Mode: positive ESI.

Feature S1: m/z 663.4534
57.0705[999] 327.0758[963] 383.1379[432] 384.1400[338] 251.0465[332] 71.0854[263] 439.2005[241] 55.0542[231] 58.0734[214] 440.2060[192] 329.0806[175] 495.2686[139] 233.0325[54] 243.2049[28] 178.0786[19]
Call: Ion formula C42H64O4P+; adduct and structure open. This scan alone may not settle the call. Retention time: 24.8 min.

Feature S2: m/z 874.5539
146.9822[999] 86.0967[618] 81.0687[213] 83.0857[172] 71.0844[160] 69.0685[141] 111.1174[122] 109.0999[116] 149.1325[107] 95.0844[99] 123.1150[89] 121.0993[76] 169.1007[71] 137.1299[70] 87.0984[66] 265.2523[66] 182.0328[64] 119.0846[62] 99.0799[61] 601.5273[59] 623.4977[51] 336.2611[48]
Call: By mass alone: 149.1325 C11H17+, 86.0967 C5H12N+, 83.0857 C6H11+. Possible markers: 86.0967 (leucine or isoleucine immonium). Retention time: 24.8 min.

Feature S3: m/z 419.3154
71.0854[999] [C5H11+] 149.0224[776] [C8H5O3+] 57.0708[559] [C4H9+] 85.1009[471] [C6H13+] 72.0878[214] 127.1460[147] 69.0697[120] [C5H9+] 167.0328[120] 119.9550[74]
Call: Ion C26H43O4+, likely [M+H]+ of C26H42O4; structure open. Class: Benzene and substituted derivatives. This scan alone may not settle the call. (p = 0.85). Retention time: 24.8 min.
Candidates for C26H42O4 [M+H]+, with the chance of each: Diisononyl phthalate, CC(C)CCCCCCOC(=O)c1ccccc1C(=O)OCCCCCCC(C)C, p=0.13; Octyl decyl phthalate, CCCCCCCCCCOC(=O)c1ccccc1C(=O)OCCCCCCCC, p=0.05; CC(C)CCCCCCCOC(=O)c1ccccc1C(=O)OCCCCCC(C)C, p=0.04; 2-O-(8-methylnonyl) 1-O-octyl benzene-1,2-dicarboxylate, CCCCCCCCOC(=O)c1ccccc1C(=O)OCCCCCCCC(C)C, p=0.03; Dinonyl phthalate, CCCCCCCCCOC(=O)c1ccccc1C(=O)OCCCCCCCCC, p=0.03; something else, p=0.72

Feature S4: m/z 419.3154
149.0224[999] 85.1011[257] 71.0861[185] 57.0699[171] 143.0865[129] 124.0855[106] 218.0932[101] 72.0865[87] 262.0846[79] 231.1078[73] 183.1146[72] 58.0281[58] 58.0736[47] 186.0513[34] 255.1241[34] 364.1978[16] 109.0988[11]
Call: Ion formula C26H43O4+; adduct and structure open. This scan alone may not settle the call. Retention time: 24.8 min.

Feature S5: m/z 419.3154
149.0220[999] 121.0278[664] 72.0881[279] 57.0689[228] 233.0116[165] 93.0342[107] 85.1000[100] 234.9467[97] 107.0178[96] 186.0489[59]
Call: Ion formula C26H43O4+; adduct and structure open. This scan alone may not settle the call. Retention time: 24.8 min.

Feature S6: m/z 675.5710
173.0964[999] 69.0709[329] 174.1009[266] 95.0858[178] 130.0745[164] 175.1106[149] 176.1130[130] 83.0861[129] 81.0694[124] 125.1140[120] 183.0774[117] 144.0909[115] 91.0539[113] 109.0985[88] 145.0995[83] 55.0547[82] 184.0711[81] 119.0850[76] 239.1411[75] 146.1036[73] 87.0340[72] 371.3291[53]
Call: By mass alone: 95.0858 C7H11+, 91.0539 C7H7+, 55.0547 C4H7+. Retention time: 24.8 min.

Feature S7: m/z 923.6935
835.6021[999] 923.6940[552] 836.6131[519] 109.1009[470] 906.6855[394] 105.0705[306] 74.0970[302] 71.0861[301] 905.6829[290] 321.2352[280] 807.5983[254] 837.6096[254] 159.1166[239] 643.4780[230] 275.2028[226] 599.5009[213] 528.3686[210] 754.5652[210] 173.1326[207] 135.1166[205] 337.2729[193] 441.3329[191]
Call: Neutral losses: H2O to 905.6829. By mass alone: 173.1326 C13H17+, 159.1166 C12H15+, 135.1166 C10H15+, 109.1009 C8H13+. Retention time: 24.8 min.

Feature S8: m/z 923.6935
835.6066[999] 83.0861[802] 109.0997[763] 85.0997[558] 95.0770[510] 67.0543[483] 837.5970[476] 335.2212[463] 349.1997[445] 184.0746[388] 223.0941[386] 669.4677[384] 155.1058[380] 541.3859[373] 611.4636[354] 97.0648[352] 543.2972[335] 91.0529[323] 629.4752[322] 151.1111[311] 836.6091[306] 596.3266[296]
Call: By mass alone: 97.0648 C6H9O+, 67.0543 C5H7+. Retention time: 24.8 min.

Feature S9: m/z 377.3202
69.0705[999] [C5H9+] 83.0851[437] [C6H11+] 157.0996[317] 93.0687[240] 142.0767[216] 159.1165[214] [C12H15+] 107.0864[209] [C8H11+] 158.1064[187] 55.0547[168] [C4H7+] 82.0719[146] 160.1224[140] 81.0683[128] 57.0700[111] [C4H9+] 95.0868[72] 131.0827[52] 305.1735[45] 156.0890[31] 199.0839[27] 95.0984[24]
Call: Tentative composition C28H41+. This scan alone may not settle the call. (p = 0.89). Retention time: 24.9 min.

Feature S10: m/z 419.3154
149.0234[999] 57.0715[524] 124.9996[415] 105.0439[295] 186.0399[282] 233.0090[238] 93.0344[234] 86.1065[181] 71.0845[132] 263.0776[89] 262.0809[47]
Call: Ion C26H43O4+, likely [M+H]+ of C26H42O4; structure open. Much of the strong signal is not assigned to this ion. Retention time: 24.9 min.

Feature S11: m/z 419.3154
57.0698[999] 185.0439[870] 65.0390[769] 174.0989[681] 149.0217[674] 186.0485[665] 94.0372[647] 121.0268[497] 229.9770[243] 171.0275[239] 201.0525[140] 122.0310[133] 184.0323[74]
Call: Ion C26H43O4+, likely [M+H]+ of C26H42O4; structure open. Much of the strong signal is not assigned to this ion. Retention time: 24.9 min.

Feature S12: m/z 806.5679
146.9815[999] [C2H5NaO4P+] 623.5010[428] 86.0964[313] [C5H12N+] 624.5046[268] 601.5176[174] 747.4936[88] [C41H73NaO8P+ (C3H9N lost)] 625.5080[66] 748.4937[65] 81.0698[53] [C6H9+] 602.5209[51] 123.1166[47] [C9H15+] 806.5693[40] [precursor] 67.0545[39] 147.9845[36] 95.0855[36] 465.2368[31] 93.0691[31] 87.0997[31] 69.0703[28] 467.2507[26] 749.5006[25] 109.1006[23]
Call: Tentative composition C44H82NNaO8P+. Class: Glycerophospholipids. (p = 0.88). Retention time: 24.9 min.

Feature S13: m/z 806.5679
146.9812[999] [C2H5NaO4P+] 86.0964[627] [C5H12N+] 69.0700[364] [C5H9+] 81.0693[259] [C6H9+] 67.0542[205] [C5H7+] 95.0849[180] [C7H11+] 55.0545[115] [C4H7+] 83.0862[102] [C6H11+] 79.0537[78] [C6H7+] 109.1013[74] [C8H13+] 123.1166[70] [C9H15+] 97.1006[67] [C7H13+] 70.0732[61] 71.0732[61] 57.0701[59] [C4H9+] 121.1001[54] 147.9853[52] 163.0142[51] 135.1161[47] [C10H15+] 56.0497[46] [C3H6N+] 93.0693[37] 137.1313[36]
Call: Ion C44H82NNaO8P+, likely [M+Na]+ of C44H82NO8P; structure open. (p = 0.77). Retention time: 24.9 min.

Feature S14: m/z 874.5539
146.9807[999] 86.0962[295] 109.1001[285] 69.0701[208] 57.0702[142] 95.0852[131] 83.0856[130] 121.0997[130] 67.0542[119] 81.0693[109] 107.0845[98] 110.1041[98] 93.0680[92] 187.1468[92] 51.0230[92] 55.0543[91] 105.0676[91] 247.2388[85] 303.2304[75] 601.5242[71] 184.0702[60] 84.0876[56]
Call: By mass alone: 95.0852 C7H11+, 86.0962 C5H12N+, 83.0856 C6H11+, 69.0701 C5H9+, 67.0542 C5H7+, 57.0702 C4H9+, 55.0543 C4H7+, 51.0230 C4H3+. Possible markers: 86.0962 (leucine or isoleucine immonium). Retention time: 24.9 min.

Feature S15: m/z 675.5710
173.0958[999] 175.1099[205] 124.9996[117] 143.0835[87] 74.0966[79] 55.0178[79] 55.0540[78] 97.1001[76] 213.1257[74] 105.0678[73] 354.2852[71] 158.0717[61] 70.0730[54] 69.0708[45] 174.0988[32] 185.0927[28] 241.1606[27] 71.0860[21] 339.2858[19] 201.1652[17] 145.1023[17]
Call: By mass alone: 173.0958 C12H13O+, 158.0717 C9H8N3+, 74.0966 C4H12N+, 55.0540 C4H7+, 55.0178 C3H3O+. Retention time: 24.9 min.

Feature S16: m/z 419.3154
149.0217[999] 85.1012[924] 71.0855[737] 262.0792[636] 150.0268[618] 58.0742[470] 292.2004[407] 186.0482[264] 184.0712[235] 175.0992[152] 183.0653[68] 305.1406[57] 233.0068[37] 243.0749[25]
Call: Ion C26H43O4+, likely [M+H]+ of C26H42O4; structure open. Much of the strong signal is not assigned to this ion. Retention time: 24.9 min.

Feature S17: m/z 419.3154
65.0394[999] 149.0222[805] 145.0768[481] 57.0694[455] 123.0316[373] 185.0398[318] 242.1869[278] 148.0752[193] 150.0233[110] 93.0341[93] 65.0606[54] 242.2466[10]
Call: Ion C26H43O4+, likely [M+H]+ of C26H42O4; structure open. Retention time: 24.9 min.

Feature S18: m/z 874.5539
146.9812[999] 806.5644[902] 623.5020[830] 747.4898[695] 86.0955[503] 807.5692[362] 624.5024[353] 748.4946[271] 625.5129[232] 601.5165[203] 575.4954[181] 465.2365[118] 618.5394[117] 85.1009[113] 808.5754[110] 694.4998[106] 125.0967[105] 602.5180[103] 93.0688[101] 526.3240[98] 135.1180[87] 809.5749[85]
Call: By mass alone: 85.1009 C6H13+. Retention time: 24.9 min.

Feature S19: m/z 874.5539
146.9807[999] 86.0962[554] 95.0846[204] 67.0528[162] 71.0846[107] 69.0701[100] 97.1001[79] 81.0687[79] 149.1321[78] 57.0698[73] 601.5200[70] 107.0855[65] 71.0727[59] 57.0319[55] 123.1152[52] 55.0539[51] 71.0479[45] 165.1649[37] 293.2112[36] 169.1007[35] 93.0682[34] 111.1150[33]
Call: By mass alone: 149.1321 C11H17+, 107.0855 C8H11+, 86.0962 C5H12N+, 69.0701 C5H9+, 57.0698 C4H9+, 55.0539 C4H7+. Possible markers: 86.0962 (leucine or isoleucine immonium). Retention time: 24.9 min.

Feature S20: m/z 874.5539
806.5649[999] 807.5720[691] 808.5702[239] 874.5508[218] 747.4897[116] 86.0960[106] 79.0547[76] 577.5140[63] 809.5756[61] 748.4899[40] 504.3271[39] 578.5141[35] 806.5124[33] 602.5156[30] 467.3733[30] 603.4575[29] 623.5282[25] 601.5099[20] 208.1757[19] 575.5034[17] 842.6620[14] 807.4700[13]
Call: By mass alone: 86.0960 C5H12N+, 79.0547 C6H7+. Retention time: 24.9 min.

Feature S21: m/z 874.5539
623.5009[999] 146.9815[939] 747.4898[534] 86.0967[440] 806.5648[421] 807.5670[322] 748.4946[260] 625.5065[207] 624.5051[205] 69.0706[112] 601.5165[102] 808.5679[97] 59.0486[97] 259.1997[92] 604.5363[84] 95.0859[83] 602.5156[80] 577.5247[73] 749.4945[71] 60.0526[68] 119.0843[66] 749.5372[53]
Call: By mass alone: 95.0859 C7H11+, 86.0967 C5H12N+. Possible markers: 86.0967 (leucine or isoleucine immonium). Retention time: 24.9 min.

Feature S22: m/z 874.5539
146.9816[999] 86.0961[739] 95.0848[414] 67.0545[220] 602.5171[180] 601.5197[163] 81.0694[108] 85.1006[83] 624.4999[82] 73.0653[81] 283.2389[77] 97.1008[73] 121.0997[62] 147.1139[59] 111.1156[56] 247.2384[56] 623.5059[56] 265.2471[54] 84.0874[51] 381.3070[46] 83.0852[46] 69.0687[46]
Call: By mass alone: 97.1008 C7H13+, 86.0961 C5H12N+, 67.0545 C5H7+. Possible markers: 86.0961 (leucine or isoleucine immonium). Retention time: 24.9 min.

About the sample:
Organism or sample type: Tolypocladium inflatum
MS platform: 6545 Q-TOF LC/MS
Preparation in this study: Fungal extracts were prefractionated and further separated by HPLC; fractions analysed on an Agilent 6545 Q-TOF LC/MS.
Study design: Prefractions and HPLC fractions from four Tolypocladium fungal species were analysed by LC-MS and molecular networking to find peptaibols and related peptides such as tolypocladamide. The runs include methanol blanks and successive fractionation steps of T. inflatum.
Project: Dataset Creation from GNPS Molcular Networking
